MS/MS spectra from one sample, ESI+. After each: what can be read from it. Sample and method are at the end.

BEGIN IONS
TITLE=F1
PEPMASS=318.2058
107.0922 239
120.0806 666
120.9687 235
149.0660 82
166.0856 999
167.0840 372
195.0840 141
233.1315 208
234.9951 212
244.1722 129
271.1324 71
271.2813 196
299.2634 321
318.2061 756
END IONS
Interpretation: Best ion formula, uncertain: C19H28NO3+. Observed at 323 s.
Assigned peaks: 318.2061 C19H28NO3+ precursor; 244.1722 C16H22NO+; 233.1315 C18H17+; 167.0840 C13H11+; 166.0856 C9H12NO2+; 120.0806 C8H10N+

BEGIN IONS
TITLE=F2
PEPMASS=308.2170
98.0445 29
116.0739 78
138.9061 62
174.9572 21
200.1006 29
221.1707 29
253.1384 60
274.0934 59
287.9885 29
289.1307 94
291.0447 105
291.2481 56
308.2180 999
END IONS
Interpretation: The ion is C16H31NNaO3+. This ion alone may not settle the call. Observed at 342 s.

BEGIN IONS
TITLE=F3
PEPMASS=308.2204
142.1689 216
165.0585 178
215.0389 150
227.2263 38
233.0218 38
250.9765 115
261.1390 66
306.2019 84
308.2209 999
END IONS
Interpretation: The ion is C16H31NNaO3+. This ion alone may not settle the call. Observed at 343 s.

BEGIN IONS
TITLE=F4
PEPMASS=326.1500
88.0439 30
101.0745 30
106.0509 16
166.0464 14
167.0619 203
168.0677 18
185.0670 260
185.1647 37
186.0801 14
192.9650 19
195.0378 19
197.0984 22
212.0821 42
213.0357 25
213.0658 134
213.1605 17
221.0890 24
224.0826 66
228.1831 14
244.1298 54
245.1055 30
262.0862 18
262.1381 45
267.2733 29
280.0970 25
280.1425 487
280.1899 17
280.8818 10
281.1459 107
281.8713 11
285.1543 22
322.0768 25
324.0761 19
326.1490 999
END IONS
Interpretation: C18H20N3O3+; most likely C18H19N3O3 as [M+H]+. No structure assigned. A better scan would help confirm this. Observed at 317 s.
Assigned peaks: 326.1490 C18H20N3O3+ precursor; 280.1425 C17H18N3O+; 280.0970 C17H14NO3+; 245.1055 C17H13N2+; 224.0826 C13H10N3O+; 213.0658 C12H9N2O2+; 212.0821 C12H10N3O+; 167.0619 C11H7N2+

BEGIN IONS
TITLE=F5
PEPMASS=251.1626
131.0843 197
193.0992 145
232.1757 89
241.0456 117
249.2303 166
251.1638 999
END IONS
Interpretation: Best ion formula, uncertain: C15H23O3+. A better scan would help confirm this. Observed at 316 s.

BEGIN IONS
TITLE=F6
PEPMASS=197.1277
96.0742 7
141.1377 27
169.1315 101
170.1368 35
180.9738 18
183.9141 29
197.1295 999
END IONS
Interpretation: Best ion formula, uncertain: C10H17N2O2+. Observed at 352 s.
Assigned peaks: 197.1295 C10H17N2O2+ precursor; 169.1315 C9H17N2O+; 141.1377 C8H17N2+

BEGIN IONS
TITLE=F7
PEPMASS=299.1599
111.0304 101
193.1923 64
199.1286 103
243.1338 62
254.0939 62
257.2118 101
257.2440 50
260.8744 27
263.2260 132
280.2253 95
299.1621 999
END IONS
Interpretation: The ion is C17H24NaO3+. This ion alone may not settle the call. Observed at 361 s.

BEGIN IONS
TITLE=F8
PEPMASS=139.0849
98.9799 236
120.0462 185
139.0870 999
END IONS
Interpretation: Best ion formula, uncertain: C7H11N2O+. A better scan would help confirm this. Observed at 356 s.

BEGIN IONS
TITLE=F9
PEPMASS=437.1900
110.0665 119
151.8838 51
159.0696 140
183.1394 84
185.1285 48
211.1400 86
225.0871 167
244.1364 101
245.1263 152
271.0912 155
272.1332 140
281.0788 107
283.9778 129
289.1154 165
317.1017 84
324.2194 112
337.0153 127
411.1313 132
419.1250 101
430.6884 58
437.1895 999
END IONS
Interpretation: Best ion formula, uncertain: C24H30NaO6+. This ion alone may not settle the call. Observed at 316 s.

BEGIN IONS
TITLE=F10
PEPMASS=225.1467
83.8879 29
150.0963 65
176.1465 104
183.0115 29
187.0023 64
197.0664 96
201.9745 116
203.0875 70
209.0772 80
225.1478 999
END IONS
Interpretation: Best ion formula, uncertain: C13H21O3+. A better scan would help confirm this. Observed at 340 s.

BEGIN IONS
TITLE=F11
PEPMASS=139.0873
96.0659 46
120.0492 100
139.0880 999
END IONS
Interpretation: Best ion formula, uncertain: C7H11N2O+. A better scan would help confirm this. Observed at 324 s.

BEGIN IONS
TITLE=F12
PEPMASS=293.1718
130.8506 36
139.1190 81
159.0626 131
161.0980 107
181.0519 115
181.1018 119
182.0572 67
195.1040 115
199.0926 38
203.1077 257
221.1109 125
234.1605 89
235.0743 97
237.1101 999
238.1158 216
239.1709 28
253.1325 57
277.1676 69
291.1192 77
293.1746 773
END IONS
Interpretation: Best ion formula, uncertain: C17H25O4+. A better scan would help confirm this. Observed at 367 s.
Assigned peaks: 293.1746 C17H25O4+ precursor; 237.1101 C13H17O4+; 203.1077 C13H15O2+; 181.1018 C14H13+

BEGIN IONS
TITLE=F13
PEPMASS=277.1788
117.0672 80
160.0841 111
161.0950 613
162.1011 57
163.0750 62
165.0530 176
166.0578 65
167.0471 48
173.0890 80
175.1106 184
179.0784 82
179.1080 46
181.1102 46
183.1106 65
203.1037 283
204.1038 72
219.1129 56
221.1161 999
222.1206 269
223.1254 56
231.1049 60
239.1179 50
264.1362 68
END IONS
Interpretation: C17H25O3+; most likely C17H24O3 as [M+H]+. No structure assigned. Observed at 360 s.
Assigned peaks: 221.1161 C13H17O3+; 179.1080 C11H15O2+; 175.1106 C12H15O+; 165.0530 C9H9O3+; 163.0750 C10H11O2+; 161.0950 C11H13O+

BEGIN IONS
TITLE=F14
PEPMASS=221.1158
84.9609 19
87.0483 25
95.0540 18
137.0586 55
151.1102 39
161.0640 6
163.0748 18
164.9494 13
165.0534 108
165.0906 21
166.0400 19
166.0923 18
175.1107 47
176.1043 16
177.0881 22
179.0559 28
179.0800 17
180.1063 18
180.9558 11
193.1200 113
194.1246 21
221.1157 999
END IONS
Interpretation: Best ion formula, uncertain: C13H17O3+. Observed at 344 s.
Candidates for C13H16O3 [M+H]+, with the chance of each: 2,3,7,7-tetramethyl-6,8-dihydrochromene-4,5-dione, Cc1oc2c(c(=O)c1C)C(=O)CC(C)(C)C2 0.04; 7-methoxy-2,2-dimethyl-3,4-dihydrochromene-6-carbaldehyde, COc1cc2c(cc1C=O)CCC(C)(C)O2 0.04; 4-hydroxy-3-methoxy-5-(3-methylbut-2-enyl)benzaldehyde, COc1cc(C=O)cc(CC=C(C)C)c1O 0.04; not listed 0.88
Assigned peaks: 221.1157 C13H17O3+ precursor; 193.1200 C12H17O2+; 175.1107 C12H15O+; 165.0906 C10H13O2+; 165.0534 C9H9O3+; 163.0748 C10H11O2+; 151.1102 C10H15O+; 137.0586 C8H9O2+

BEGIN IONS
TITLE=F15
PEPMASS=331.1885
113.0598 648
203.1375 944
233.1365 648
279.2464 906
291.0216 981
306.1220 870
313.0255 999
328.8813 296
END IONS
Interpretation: The ion is C18H28NaO4+. This ion alone may not settle the call. Observed at 355 s.

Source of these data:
Sample origin: Staphylococcus epidermidis
Acquired on: maXis
Material: bacterial culture supernatant extract
Setting: healthy human skin isolate
Extract: methanol
Medium: Tryptic Soy Broth
Dataset: Staphylococcus healthy skin isolates
Repository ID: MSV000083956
